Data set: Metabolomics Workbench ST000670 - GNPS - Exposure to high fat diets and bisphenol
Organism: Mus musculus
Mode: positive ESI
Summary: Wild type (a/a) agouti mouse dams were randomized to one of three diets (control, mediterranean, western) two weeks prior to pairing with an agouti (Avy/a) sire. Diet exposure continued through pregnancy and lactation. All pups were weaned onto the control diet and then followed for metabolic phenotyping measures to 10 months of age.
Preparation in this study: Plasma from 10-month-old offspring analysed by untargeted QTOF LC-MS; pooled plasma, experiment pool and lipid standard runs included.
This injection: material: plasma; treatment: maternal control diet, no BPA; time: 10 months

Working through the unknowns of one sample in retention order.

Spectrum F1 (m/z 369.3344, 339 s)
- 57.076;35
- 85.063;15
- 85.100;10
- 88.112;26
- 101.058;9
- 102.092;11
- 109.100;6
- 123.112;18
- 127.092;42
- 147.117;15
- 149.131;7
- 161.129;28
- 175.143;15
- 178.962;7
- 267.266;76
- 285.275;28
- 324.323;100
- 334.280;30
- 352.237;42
Low-mass fragments fit 147.117 C11H15+, 102.092 C5H12NO+, 88.112 C5H14N+, 85.100 C6H13+.

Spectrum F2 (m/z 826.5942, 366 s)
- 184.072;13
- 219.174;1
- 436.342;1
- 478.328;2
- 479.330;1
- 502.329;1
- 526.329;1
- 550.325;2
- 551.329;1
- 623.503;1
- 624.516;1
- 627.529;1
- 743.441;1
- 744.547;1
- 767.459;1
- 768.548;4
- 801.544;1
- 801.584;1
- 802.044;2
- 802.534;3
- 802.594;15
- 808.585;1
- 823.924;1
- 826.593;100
Tentative composition C46H85NO9P+. Class: Glycerophospholipids.
Fragment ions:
- 184.072 = C5H15NO4P+
- 219.174 = C15H23O+
- 478.328 = C24H49NO6P+
- 479.330 = C28H48O4P+
- 502.329 = C26H49NO6P+
- 526.329 = C28H49NO6P+
- 551.329 = C27H52O9P+
- 624.516 = C37H70NO6+
- 744.547 = C41H79NO8P+ (loss of C5H6O)
- 768.548 = C43H79NO8P+ (loss of C3H6O)
- 808.585 = C46H83NO8P+ (loss of H2O)
- 826.593 = C46H85NO9P+ (precursor)

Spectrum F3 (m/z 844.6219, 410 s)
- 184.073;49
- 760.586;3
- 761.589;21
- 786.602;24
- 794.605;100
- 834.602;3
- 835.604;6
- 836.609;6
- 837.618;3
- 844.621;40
Tentatively the lipid PC O-42:8 (C50H86NO7P, [M+H]+).
Fragment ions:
- 184.073 = C5H15NO4P+
- 794.605 = C46H85NO7P+ (loss of C4H2)
- 844.621 = C50H87NO7P+ (precursor)

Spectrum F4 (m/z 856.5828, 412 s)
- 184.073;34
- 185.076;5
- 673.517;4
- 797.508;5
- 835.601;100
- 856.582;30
Ion formula C48H84NNaO8P+; adduct and structure open. This scan alone may not settle the call. Much of the strong signal is not assigned to this ion.

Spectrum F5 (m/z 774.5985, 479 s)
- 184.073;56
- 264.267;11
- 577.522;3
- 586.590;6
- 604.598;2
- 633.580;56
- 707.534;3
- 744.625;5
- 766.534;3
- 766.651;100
Ion formula C43H85NO8P+; adduct and structure open. Class: Glycerophospholipids.
Fragment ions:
- 184.073 = C5H15NO4P+
- 264.267 = C18H34N+
- 586.590 = C40H76NO+
- 633.580 = C41H77O4+

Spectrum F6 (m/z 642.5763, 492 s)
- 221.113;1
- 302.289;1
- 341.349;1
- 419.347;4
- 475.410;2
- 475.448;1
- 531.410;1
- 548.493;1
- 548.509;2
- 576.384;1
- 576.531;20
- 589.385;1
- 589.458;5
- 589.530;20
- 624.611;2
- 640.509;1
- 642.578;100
Formula candidates: C37H76N3O5+ (score 0.10, explains 59%).

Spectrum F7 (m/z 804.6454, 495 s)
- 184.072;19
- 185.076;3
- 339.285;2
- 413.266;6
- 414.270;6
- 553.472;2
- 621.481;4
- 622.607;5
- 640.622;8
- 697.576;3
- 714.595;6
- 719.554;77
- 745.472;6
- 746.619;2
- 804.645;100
Tentatively the lipid PC 37:0 (C45H90NO8P, [M+H]+).
Fragment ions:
- 184.072 = C5H15NO4P+
- 621.481 = C34H70O7P+
- 640.622 = C40H82NO4+
- 714.595 = C45H81NO3P+ (loss of H10O5)
- 719.554 = C40H80O8P+ (loss of C5H11N)
- 804.645 = C45H91NO8P+ (precursor)

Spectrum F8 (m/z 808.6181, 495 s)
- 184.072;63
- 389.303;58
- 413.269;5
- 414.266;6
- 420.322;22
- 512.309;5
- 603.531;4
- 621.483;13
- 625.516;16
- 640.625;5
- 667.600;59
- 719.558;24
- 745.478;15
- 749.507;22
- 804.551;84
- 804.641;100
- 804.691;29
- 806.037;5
Tentative composition C47H87NO7P+. Class: Glycerophospholipids. This scan alone may not settle the call.
Fragment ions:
- 184.072 = C5H15NO4P+
- 389.303 = C25H41O3+
- 413.269 = C26H37O4+
- 414.266 = C25H36NO4+
- 420.322 = C22H47NO4P+
- 512.309 = C27H47NO6P+
- 603.531 = C39H71O4+
- 621.483 = C34H70O7P+
- 640.625 = C40H82NO4+
- 667.600 = C45H79O3+
- 719.558 = C43H78NO5P+•
